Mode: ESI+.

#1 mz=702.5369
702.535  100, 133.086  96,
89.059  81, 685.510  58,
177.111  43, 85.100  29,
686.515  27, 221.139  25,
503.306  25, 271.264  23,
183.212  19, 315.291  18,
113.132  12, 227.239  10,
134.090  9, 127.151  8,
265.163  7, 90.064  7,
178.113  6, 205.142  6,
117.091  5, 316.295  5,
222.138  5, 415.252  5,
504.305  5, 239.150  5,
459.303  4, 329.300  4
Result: Tentatively CCCCCCCCCCCCCOCCOCCOCCOCCOCCOCCOCCOCCOCCOCCOCCO or a related isomer (C35H72O12, [M+NH4]+). Class: Organooxygen compounds. Retention time: 375 s.
Structure candidates for C35H72O12 [M+NH4]+, most likely first: CCCCCCCCCCCCCOCCOCCOCCOCCOCCOCCOCCOCCOCCOCCOCCO 0.41; CC(C)CCCCCCCCCCOCCOCCOCCOCCOCCOCCOCCOCCOCCOCCOCCO 0.07; not listed 0.52
Annotated peaks: 702.535: C35H76NO12+ (precursor); 685.510: C35H73O12+ (NH3 lost); 503.306: C22H47O12+; 315.291: C19H39O3+; 271.264: C17H35O2+; 239.150: C10H23O6+; 221.139: C10H21O5+; 183.212: C13H27+; 133.086: C6H13O3+; 117.091: C6H13O2+; 113.132: C8H17+; 89.059: C4H9O2+; 85.100: C6H13+

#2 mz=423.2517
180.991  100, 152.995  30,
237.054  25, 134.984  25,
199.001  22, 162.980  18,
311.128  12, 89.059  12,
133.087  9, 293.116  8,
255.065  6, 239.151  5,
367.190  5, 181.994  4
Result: Likely dibutyl 2-dibutoxyphosphorylbutanedioate, CCCCOC(=O)CC(C(=O)OCCCC)P(=O)(OCCCC)OCCCC (C20H39O7P, [M+H]+). Retention time: 372 s.
Structure candidates for C20H39O7P [M+H]+, most likely first: dibutyl 2-dibutoxyphosphorylbutanedioate, CCCCOC(=O)CC(C(=O)OCCCC)P(=O)(OCCCC)OCCCC 0.76; not listed 0.24
Annotated peaks: 367.190: C16H32O7P+ (C4H8 lost); 293.116: C12H22O6P+; 199.001: C4H8O7P+; 180.991: C4H6O6P+; 162.980: C4H4O5P+; 152.995: C3H6O5P+; 134.984: C3H4O4P+; 133.087: C6H13O3+; 89.059: C4H9O2+

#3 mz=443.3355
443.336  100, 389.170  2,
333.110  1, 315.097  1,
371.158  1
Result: The ion is C23H48NaO6+. This ion alone may not settle the call. Retention time: 374 s.

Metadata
Sample origin: Homo sapiens
Instrument: maXis
Clinical group: rotavirus vaccine responder
Material: stool
Recent antibiotic use: <6 months
Extract: ethanol extraction
Dataset: CMI - UVA Fecal Metabolomics 10.11.2018
